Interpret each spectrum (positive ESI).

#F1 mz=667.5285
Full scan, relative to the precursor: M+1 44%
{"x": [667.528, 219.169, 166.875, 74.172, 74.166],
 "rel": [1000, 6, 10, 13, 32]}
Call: Composition C41H72NaO5+; not identified further. This ion alone may not settle the call. Retention 6.6 min. Energy setting: 30.

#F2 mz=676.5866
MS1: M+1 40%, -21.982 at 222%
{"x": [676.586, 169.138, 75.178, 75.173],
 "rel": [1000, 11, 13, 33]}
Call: Composition C40H79NNaO5+; not identified further. This ion alone may not settle the call. Retention 6.6 min. Energy setting: 30.

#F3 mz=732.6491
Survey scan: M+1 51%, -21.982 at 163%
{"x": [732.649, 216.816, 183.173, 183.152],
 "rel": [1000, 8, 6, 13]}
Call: Composition C44H87NNaO5+; not identified further. This ion alone may not settle the call. Retention 7.9 min. Energy setting: 30.

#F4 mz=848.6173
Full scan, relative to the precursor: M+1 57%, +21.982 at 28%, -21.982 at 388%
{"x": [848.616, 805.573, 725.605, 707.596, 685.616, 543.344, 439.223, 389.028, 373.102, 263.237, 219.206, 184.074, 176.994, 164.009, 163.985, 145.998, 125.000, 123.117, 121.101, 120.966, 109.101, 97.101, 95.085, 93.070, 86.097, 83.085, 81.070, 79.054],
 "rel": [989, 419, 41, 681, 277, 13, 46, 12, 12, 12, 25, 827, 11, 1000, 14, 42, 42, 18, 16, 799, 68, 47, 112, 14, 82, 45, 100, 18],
 "ann": ["C47H88NNaO8P+ precursor", "C45H83NaO8P+ loss of C2H5N", "", "", "C45H81O4+", "", "C21H37NaO6P+", "", "", "", "", "", "", "C2H8NNaO4P+", "", "C2H6NNaO3P+", "", "", "", "", "C8H13+", "C7H13+", "C7H11+", "", "C5H12N+", "C6H11+", "C6H9+", ""]}
Call: Ion formula probably C47H88NNaO8P+. Class: Glycerophospholipids. This ion alone may not settle the call. (p = 0.86). Retention 7.0 min. Energy setting: 30.

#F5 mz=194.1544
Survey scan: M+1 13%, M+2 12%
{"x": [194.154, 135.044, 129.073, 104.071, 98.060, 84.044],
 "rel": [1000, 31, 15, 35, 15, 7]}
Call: Ion formula probably C12H20NO+. This spectrum alone may not be enough to confirm it. Retention 7.0 min. Energy setting: 30.

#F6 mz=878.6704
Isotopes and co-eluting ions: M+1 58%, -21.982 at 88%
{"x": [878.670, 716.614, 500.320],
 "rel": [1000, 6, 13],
 "ann": ["C49H93NNaO10+ precursor", "", "C24H47NNaO8+"]}
Call: Likely formula C49H93NO10 ([M+Na]+, ion C49H93NNaO10+). A better scan would help confirm this. (p = 0.82). Retention 6.4 min. Energy setting: 30.

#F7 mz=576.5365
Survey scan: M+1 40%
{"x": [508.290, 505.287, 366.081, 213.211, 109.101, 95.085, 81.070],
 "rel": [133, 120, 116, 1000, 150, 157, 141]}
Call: Small ions: 109.101 C8H13+, 95.085 C7H11+, 81.070 C6H9+. Retention 6.7 min. Energy setting: 30.

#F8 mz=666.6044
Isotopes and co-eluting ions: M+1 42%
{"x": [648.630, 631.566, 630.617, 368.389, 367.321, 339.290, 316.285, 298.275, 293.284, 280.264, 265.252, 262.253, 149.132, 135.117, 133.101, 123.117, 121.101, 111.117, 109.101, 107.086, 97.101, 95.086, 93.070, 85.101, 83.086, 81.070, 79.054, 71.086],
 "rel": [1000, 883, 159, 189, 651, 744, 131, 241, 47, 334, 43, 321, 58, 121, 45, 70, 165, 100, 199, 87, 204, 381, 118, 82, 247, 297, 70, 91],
 "ann": ["", "C41H75O4+ loss of H2O + NH3", "", "C24H50NO+", "C23H43O3+", "C21H39O3+", "C18H38NO3+", "C18H36NO2+", "C20H37O+", "C18H34NO+", "", "C18H32N+", "C11H17+", "C10H15+", "C10H13+", "C9H15+", "", "C8H15+", "C8H13+", "C8H11+", "C7H13+", "C7H11+", "C7H9+", "C6H13+", "C6H11+", "C6H9+", "C6H7+", "C5H11+"]}
Call: Composition C41H80NO5+; not identified further. Class: Glycerolipids. (p = 1.00). Retention 7.5 min. Energy setting: 30.

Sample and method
Organism: Arabidopsis thaliana
MS platform: Thermo Q Exactive HF hybrid Orbitrap
Material: plant tissue
Method: lipidomics, CSH C18, positive mode
Study: Arabidopsis Nit1 knockout metabolomics
